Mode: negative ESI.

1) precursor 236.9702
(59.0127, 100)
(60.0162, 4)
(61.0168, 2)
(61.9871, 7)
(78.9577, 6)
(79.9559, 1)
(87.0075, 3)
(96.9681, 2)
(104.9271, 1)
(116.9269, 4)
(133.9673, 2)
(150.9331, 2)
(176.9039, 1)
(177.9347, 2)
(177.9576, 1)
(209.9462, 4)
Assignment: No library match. Formula candidates: C8H7Cl2O4- (score 0.09, explains 63%). Low-mass fragments fit 59.0127 C2H3O2-.

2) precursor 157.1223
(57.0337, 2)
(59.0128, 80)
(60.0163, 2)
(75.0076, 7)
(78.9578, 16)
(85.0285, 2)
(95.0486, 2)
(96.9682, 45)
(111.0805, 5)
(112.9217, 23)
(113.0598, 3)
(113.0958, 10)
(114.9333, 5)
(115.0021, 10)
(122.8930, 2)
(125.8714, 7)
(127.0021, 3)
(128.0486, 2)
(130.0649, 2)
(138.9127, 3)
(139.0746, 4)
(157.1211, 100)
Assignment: Likely formula C9H18O2 ([M-H]-, ion C9H17O2-).

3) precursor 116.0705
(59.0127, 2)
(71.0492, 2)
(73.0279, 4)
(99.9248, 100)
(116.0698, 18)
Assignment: Ion formula C5H10NO2-; adduct and structure open. Much of the strong signal is not assigned to this ion.

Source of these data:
Study organism: Rattus norvegicus
Instrument: Thermo Q Exactive HF-X Orbitrap
Preparation in this study: Cells washed with PBS, quenched in methanol, extracted with methanol:water 4:1 by freeze-thaw, reconstituted in methanol:water 7:3. HSS T3 reversed-phase UPLC, Q Exactive HF-X, positive and negative ESI, full scan m/z 75-1000 with data-dependent MS2.
Sample metadata: method: negative ion mode, reversed phase HSS T3; chromatography: Reversed phase; ACQUITY UPLC HSS T3 (100 x 2.1mm,1.8um); material: Rat H9C2 cell line
Title: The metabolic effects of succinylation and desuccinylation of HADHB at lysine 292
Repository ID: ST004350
